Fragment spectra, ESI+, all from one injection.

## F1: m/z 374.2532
strong (>30%): 127.0752 [C7H11O2+] 105.0698 [C8H9+]
medium (5-30%): 183.0571 333.2219
weak (<5%): 119.0855 147.0811 90.9768 226.0621 135.0810 93.0699 141.0100 155.0625 225.9054
Identity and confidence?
Tentative composition C19H36NO6+. (p = 0.70). Retention time: 359 s.
Possible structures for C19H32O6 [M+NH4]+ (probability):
C=C(C)C(=O)OC(C)COCC(C)(C)COCC(C)OC(=O)C(=C)C 0.34
none of these 0.66

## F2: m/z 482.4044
strong (>30%): 89.0597 133.0858 283.1745 [C12H27O7+]
medium (5-30%): 177.1120
weak (<5%): 195.1225 [C8H19O5+] 239.1488 [C10H23O6+] 107.0702 87.0440 85.1012 465.3785 221.1380 151.0963
What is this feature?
Ion C25H56NO7+, likely [M+NH4]+ of C25H52O7; structure open. (p = 0.89). Retention time: 359 s.
Possible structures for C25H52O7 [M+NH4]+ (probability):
CCCCCCCCCCCCCOCCOCCOCCOCCOCCOCCO 0.27
CCCCCCCCCCCC(C)OCCOCCOCCOCCOCCOCCO (in silico) 0.08
none of these 0.65

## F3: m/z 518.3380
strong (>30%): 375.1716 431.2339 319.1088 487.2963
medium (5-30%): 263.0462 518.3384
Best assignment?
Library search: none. Tentative formulas, best first: C30H49NO4P+ (score 0.30, explains 100%). Neutral losses: CH5N to 487.2963. Retention time: 361 s.

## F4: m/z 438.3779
strong (>30%): 89.0597 239.1487 [C10H23O6+] 133.0858
medium (5-30%): 177.1120 151.0963 [C6H15O4+] 195.1223 [C8H19O5+]
weak (<5%): 107.0702 421.3528 85.1012 87.0440
Identity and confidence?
Ion C23H52NO6+, likely [M+NH4]+ of C23H48O6; structure open. Class: Organooxygen compounds. (p = 0.89). Retention time: 361 s.
Possible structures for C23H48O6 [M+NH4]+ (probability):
2-[2-[2-[2-(2-tridecoxyethoxy)ethoxy]ethoxy]ethoxy]ethanol, CCCCCCCCCCCCCOCCOCCOCCOCCOCCO 0.20
CCCCCCCCCCCC(C)OCCOCCOCCOCCOCCO (in silico) 0.11
none of these 0.69

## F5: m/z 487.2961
strong (>30%): 375.1717 [C21H28O4P+] 319.1089 [C17H20O4P+] 263.0463 [C13H12O4P+]
medium (5-30%): 431.2340 [C25H36O4P+]
weak (<5%): 487.2949 [C29H44O4P+ (precursor)]
What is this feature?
Tentatively CC(C)(C)c1cc2c(c(C(C)(C)C)c1)OP(=O)(O)Oc1c(cc(C(C)(C)C)cc1C(C)(C)C)C2 (C29H43O4P, [M+H]+). Class: Organic phosphoric acids and derivatives. (p = 0.54). Retention time: 362 s.
Possible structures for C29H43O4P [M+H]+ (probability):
CC(C)(C)c1cc2c(c(C(C)(C)C)c1)OP(=O)(O)Oc1c(cc(C(C)(C)C)cc1C(C)(C)C)C2 0.54
CC(C)(C)c1ccc2c(C(C)(C)C)c1Cc1c(C(C)(C)C)ccc(c1C(C)(C)C)OP(=O)(O)O2 0.04
COP1(=O)Oc2c(cc(C(C)(C)C)cc2C(C)(C)C)-c2cc(C(C)(C)C)cc(C(C)(C)C)c2O1 0.04
CC(C)(C)c1cc2c(c(C(C)(C)C)c1)Cc1c(cc(C(C)(C)C)cc1C(C)(C)C)OP(=O)(O)O2 0.04
none of these 0.34

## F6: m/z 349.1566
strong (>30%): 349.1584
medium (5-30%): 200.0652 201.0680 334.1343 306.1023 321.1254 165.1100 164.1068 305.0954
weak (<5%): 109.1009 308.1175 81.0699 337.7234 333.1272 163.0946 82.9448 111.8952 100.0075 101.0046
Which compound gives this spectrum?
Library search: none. Tentative formulas, best first: C18H25N2O3S+ (score 0.11, explains 76%). Neutral losses: C2H4 to 321.1254. Fragments with one fitting formula: 109.1009 C8H13+, 81.0699 C6H9+. Retention time: 363 s.

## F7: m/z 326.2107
strong (>30%): 326.2109 [C21H28NO2+ (precursor)] 105.0698 [C8H9+]
medium (5-30%): 199.1114 [C14H15O+] 309.2780 109.0647 [C7H9O+] 308.2939
weak (<5%): 241.1582 [C17H21O+] 149.0959 [C10H13O+] 95.0854 [C7H11+] 121.1010 [C9H13+] 83.0855 [C6H11+] 81.0700 [C6H9+] 97.1010 [C7H13+] 135.1166 [C10H15+] 109.1011 [C8H13+] 93.0696 133.1008 79.0543 247.2416 107.0853 181.1004 121.0648 91.0542 265.2526 149.1324 111.1166 123.1167 152.0705
What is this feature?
Tentative composition C21H28NO2+. (p = 0.81). Retention time: 363 s.

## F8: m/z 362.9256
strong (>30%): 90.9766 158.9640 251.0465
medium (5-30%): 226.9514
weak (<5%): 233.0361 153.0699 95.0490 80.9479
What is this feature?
Probably not a sample metabolite as such: salt cluster ion, C5H5O10Na6+. (p = 0.94). Retention time: 365 s.

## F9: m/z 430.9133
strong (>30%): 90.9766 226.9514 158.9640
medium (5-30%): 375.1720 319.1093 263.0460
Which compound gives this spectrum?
Probably not a sample metabolite as such: salt cluster ion, C6H6O12Na7+. (p = 0.84). Retention time: 368 s.

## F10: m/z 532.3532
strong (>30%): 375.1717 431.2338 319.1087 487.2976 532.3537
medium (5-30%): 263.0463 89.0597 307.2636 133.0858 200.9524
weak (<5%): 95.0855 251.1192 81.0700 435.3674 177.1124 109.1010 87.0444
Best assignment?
Tentative composition C24H54NO9S+. A better scan would help confirm this. Retention time: 369 s.

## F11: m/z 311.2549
strong (>30%): 311.2541 [C17H36NaO3+ (precursor)] 109.1011 [C8H13+] 95.0855 [C7H11+] 123.1167 [C9H15+] 151.1480 [C11H19+]
medium (5-30%): 83.0856 [C6H11+] 97.1012 [C7H13+] 149.1325 [C11H17+] 111.1167 [C8H15+] 81.0699 [C6H9+] 137.1324 [C10H17+] 135.1167 [C10H15+] 165.1635 [C12H21+] 191.1793 [C14H23+] 127.1117 [C8H15O+] 107.0858 [C8H11+] 163.1480 [C12H19+] 121.1014 [C9H13+] 233.2269 [C17H29+] 125.1325 [C9H17+] 85.0648 [C5H9O+] 177.1637 205.1951 [C15H25+] 275.2728
weak (<5%): 179.1800 93.0699 [C7H9+] 167.1432 251.2359
Which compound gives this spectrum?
Ion C17H36NaO3+, likely [M+Na]+ of C17H36O3; structure open. This ion alone may not settle the call. (p = 0.89). Retention time: 371 s.

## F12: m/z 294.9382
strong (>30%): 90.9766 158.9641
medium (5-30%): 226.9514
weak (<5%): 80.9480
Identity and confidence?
Reads as inorganic or metal-containing ion. (p = 0.80). Retention time: 372 s.

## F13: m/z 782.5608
strong (>30%): 307.2622 [C20H35O2+]
medium (5-30%): 89.0596 [C4H9O2+] 133.0858 [C6H13O3+] 95.0855 [C7H11+] 81.0700 [C6H9+] 177.1119 [C8H17O4+]
weak (<5%): 109.1009 [C8H13+] 123.1164 87.0439 83.0857 121.1007 289.2522 97.1012 135.1158 93.0698 351.2915 374.2150 184.0731 161.1314 187.1470 723.8429 692.9751 79.0542 395.7283 107.0857 201.1635
Best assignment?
Ion C40H80NO13+, likely [M+NH4]+ of C40H76O13; structure open. (p = 0.80). Retention time: 377 s.
Possible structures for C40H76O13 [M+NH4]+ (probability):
CCCCCC=CCC=CCCCCCCCC(=O)OCCOCCOCCOCCOCCOCCOCCOCCOCCOCCOCCO (in silico) 0.20
none of these 0.80

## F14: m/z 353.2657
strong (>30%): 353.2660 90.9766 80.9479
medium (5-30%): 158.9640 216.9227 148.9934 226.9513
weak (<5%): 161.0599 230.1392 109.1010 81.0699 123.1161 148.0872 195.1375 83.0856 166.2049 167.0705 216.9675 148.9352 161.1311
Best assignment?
Composition C19H38NaO4+; not identified further. A better scan would help confirm this. Much of the strong signal is not assigned to this ion. Retention time: 378 s.

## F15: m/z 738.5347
strong (>30%): 307.2624 [C20H35O2+]
medium (5-30%): 89.0597 [C4H9O2+] 133.0858 [C6H13O3+] 81.0699 [C6H9+] 95.0855 [C7H11+] 109.1012 [C8H13+]
weak (<5%): 177.1119 [C8H17O4+] 93.0700 87.0439 121.1010 83.0854 137.1322 107.0854 123.1166 135.1166 351.2881 289.2515 151.1476 97.1010 119.0852
Annotation?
Tentatively CCCCCC=CCC=CCCCCCCCC(=O)OCCOCCOCCOCCOCCOCCOCCOCCOCCOCCO or a related isomer (C38H72O12, [M+NH4]+). (p = 0.65). Retention time: 378 s.
Possible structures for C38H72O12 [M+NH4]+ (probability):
CCCCCC=CCC=CCCCCCCCC(=O)OCCOCCOCCOCCOCCOCCOCCOCCOCCOCCO 0.65
none of these 0.35

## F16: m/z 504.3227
strong (>30%): 375.1718 [C21H28O4P+] 319.1089 [C17H20O4P+] 431.2341 [C25H36O4P+]
medium (5-30%): 487.2966 [C29H44O4P+] 263.0463 [C13H12O4P+]
Annotation?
Tentatively CC(C)(C)c1cc2c(c(C(C)(C)C)c1)OP(=O)(O)Oc1c(cc(C(C)(C)C)cc1C(C)(C)C)C2 (C29H43O4P, [M+NH4]+). (p = 0.63). Retention time: 379 s.
Possible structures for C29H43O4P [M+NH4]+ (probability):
CC(C)(C)c1cc2c(c(C(C)(C)C)c1)OP(=O)(O)Oc1c(cc(C(C)(C)C)cc1C(C)(C)C)C2 0.63
none of these 0.37

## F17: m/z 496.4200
strong (>30%): 89.0598 133.0856 283.1748 [C12H27O7+] 346.1572
medium (5-30%): 177.1115 184.0726 239.1463 381.8111 332.1418
weak (<5%): 135.9075 182.0366 104.1064 216.8521 346.0659 263.1603
Identity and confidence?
Ion C26H58NO7+, likely [M+NH4]+ of C26H54O7; structure open. (p = 0.88). Retention time: 381 s.
Possible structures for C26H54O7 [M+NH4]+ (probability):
3,6,9,12,15,18-Hexaoxadotriacontan-1-ol, CCCCCCCCCCCCCCOCCOCCOCCOCCOCCOCCO 0.30
CCCCCCCCCCCCC(C)OCCOCCOCCOCCOCCOCCO (in silico) 0.07
none of these 0.63

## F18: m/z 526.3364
strong (>30%): 113.0596 [C6H9O2+]
medium (5-30%): 223.1692 [C14H23O2+] 189.1273 [C13H17O+] 151.0755 [C9H11O2+] 263.1997 [C17H27O2+] 335.2206 [C20H31O4+] 207.1377 [C13H19O2+] 181.1221 [C11H17O2+]
weak (<5%): 291.1943 109.0647 161.1324 263.0455 271.2527 123.0805 269.2469
Annotation?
Ion C28H48NO8+, likely [M+NH4]+ of C28H44O8; structure open. (p = 0.76). Retention time: 382 s.

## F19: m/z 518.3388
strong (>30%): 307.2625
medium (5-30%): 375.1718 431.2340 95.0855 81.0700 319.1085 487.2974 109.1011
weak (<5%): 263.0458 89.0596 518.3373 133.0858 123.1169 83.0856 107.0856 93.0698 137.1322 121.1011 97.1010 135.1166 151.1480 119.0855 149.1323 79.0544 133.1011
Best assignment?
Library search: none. Tentative formulas, best first: C30H49NO4P+ (score 0.22, explains 100%). Fragments with one fitting formula: 109.1011 C8H13+, 95.0855 C7H11+, 81.0700 C6H9+. Retention time: 383 s.

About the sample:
Sample origin: Homo sapiens
Instrument: Q Exactive
Study design: Extracts of about 1000 human tooth powders were profiled by LC-MS/MS. Most teeth were sorted by colour scale, and some were stained with coffee, tea, wine or tobacco extract and compared with stain controls.
Clinical group: no disease reported
Material: tooth powder
Method: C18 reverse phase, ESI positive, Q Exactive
Extract: methanol-water (1:1)
Study: phase2 1000 teeth
